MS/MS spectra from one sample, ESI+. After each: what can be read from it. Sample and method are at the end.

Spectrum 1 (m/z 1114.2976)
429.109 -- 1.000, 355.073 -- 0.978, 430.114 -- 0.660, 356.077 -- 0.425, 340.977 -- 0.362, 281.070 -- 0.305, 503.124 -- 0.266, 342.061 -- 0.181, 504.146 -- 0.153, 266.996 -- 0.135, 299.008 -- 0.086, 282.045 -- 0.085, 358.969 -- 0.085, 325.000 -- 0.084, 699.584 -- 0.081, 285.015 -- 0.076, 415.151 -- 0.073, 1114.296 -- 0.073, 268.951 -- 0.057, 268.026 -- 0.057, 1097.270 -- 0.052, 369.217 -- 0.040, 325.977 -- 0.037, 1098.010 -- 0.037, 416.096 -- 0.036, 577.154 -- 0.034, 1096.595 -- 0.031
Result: Reads as siloxane background ion. This scan alone may not settle the call. tR 25.4 min.

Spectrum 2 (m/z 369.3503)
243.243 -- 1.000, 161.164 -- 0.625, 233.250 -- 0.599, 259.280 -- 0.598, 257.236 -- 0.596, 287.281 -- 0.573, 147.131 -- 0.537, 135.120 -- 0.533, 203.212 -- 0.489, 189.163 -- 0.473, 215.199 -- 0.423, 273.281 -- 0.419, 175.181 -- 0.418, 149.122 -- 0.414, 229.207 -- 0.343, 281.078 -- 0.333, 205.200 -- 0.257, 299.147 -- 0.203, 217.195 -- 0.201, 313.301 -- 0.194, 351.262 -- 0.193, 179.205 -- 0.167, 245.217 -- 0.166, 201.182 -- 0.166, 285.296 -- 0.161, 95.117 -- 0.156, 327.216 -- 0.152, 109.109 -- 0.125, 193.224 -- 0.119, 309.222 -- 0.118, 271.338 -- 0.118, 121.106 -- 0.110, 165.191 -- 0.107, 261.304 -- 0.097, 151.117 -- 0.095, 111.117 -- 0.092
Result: Tentative composition C27H45+. This scan alone may not settle the call. Much of the strong signal is not assigned to this ion. tR 25.8 min.

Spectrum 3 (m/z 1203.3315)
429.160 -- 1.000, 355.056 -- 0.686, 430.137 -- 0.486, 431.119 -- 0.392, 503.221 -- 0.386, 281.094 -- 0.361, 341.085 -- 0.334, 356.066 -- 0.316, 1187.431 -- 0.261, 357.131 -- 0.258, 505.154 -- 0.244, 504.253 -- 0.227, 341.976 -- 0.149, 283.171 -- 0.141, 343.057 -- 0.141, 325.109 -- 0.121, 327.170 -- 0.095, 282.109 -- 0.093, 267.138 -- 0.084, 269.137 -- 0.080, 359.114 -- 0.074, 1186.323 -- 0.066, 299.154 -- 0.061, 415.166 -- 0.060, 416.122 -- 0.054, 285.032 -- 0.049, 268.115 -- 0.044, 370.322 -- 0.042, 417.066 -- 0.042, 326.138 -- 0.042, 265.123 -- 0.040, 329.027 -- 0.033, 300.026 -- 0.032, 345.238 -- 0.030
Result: Reads as siloxane background ion. This scan alone may not settle the call. tR 25.9 min.

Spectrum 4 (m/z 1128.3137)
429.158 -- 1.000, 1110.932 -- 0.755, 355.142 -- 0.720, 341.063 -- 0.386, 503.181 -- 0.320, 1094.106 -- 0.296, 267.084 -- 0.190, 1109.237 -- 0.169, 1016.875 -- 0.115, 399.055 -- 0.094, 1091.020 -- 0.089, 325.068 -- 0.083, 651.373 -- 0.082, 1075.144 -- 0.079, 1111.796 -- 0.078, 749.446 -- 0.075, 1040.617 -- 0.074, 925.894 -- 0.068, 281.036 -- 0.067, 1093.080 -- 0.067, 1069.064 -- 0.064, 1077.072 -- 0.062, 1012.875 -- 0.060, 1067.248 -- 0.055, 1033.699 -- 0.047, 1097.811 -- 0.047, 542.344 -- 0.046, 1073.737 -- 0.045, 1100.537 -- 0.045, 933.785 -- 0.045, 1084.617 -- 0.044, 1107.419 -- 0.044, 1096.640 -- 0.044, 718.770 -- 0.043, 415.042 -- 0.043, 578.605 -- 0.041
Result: Reads as siloxane background ion. This scan alone may not settle the call. tR 25.5 min.

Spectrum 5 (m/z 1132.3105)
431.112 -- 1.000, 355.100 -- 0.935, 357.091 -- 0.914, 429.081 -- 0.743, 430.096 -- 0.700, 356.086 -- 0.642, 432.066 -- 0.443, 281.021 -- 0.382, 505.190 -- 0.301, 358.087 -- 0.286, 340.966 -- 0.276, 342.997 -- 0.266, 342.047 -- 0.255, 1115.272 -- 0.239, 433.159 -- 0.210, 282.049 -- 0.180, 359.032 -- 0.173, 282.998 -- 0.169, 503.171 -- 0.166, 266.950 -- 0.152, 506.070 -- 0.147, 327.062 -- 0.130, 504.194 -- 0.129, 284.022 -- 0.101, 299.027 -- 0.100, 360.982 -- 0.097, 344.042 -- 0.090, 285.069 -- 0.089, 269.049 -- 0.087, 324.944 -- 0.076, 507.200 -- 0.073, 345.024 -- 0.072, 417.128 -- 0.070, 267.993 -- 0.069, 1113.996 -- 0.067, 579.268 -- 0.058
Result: Reads as siloxane background ion. This scan alone may not settle the call. tR 25.5 min.

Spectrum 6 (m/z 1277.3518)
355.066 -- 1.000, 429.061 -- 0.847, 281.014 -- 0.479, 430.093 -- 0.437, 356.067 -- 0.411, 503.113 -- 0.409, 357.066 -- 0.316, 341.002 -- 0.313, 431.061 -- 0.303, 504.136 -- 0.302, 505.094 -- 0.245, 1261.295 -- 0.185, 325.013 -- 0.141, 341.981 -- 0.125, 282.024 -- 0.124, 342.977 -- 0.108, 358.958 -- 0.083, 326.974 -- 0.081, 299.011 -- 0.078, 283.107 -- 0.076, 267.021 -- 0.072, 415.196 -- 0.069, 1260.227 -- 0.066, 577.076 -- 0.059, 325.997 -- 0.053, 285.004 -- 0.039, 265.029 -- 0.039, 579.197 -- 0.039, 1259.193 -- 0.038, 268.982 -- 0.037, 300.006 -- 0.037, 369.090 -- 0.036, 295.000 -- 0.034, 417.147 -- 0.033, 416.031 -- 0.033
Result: Reads as siloxane background ion. This scan alone may not settle the call. tR 26.1 min.

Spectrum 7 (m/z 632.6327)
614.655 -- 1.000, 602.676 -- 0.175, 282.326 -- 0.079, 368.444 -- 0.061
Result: Tentative composition C42H82NO2+. This scan alone may not settle the call. Much of the strong signal is not assigned to this ion. tR 25.3 min.

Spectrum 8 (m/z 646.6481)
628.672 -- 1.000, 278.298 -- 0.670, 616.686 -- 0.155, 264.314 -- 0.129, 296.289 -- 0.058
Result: Tentative composition C43H84NO2+. This scan alone may not settle the call. Much of the strong signal is not assigned to this ion. tR 25.6 min.

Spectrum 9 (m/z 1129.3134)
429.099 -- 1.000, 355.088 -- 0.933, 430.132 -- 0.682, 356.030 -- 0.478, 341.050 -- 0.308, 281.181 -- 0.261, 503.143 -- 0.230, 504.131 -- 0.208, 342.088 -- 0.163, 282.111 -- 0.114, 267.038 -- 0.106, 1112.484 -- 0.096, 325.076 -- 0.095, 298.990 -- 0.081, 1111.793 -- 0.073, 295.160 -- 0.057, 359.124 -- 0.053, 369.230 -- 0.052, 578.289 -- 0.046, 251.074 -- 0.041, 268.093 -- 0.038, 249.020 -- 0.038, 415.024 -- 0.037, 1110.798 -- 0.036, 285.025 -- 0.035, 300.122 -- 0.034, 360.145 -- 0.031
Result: Reads as siloxane background ion. This scan alone may not settle the call. tR 25.6 min.

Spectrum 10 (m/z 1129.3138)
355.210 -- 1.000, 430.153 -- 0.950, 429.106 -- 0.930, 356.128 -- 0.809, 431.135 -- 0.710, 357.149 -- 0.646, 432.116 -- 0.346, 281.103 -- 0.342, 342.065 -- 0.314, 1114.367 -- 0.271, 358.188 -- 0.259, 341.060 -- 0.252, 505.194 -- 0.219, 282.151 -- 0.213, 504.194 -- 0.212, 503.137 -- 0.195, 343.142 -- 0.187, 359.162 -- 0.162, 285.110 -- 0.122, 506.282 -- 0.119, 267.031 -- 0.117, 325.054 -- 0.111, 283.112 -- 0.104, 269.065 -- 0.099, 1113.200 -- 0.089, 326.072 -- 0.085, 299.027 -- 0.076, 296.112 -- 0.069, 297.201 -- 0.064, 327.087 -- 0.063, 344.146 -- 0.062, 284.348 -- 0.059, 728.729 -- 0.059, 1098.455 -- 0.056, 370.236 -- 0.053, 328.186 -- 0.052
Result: Reads as siloxane background ion. This scan alone may not settle the call. tR 25.7 min.

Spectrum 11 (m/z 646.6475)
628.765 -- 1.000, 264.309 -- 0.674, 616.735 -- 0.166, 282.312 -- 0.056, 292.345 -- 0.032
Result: Tentative composition C43H84NO2+. This scan alone may not settle the call. Much of the strong signal is not assigned to this ion. tR 25.8 min.

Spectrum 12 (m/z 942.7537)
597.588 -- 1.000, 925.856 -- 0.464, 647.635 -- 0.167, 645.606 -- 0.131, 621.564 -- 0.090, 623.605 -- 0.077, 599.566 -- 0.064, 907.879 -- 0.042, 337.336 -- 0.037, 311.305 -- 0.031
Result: The ion is C61H100NO6+. This scan alone may not settle the call. tR 26.1 min.

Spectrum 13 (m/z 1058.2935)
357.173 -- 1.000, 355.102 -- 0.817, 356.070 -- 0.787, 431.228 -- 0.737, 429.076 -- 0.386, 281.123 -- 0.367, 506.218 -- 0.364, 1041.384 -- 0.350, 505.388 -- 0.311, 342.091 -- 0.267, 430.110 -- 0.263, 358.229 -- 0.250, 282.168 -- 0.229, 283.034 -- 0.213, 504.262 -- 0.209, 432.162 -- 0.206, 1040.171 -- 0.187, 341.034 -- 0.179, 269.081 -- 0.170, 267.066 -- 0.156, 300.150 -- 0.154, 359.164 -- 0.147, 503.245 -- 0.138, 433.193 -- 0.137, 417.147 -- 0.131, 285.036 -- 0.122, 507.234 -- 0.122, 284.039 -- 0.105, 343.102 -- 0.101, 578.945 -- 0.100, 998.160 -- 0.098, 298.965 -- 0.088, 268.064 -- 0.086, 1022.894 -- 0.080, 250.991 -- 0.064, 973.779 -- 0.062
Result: Reads as siloxane background ion. This scan alone may not settle the call. tR 25.3 min.

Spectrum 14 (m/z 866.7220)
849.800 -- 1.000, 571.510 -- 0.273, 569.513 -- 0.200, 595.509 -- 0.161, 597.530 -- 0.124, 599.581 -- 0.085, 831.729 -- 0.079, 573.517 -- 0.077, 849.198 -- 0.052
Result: Tentative composition C55H96NO6+. Much of the strong signal is not assigned to this ion. tR 26.0 min.

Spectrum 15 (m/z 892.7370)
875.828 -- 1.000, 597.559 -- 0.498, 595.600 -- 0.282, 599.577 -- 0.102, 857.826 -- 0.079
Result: Tentative composition C57H98NO6+. Much of the strong signal is not assigned to this ion. tR 26.1 min.

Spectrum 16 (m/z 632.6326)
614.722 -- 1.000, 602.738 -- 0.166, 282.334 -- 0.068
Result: Reads as inorganic or metal-containing ion. tR 25.5 min.

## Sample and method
Species: Homo sapiens
MS platform: LTQ Velos ETD
Clinical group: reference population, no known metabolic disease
Method: LC-MS/MS lipidomics positive mode
Material: blood plasma
Title: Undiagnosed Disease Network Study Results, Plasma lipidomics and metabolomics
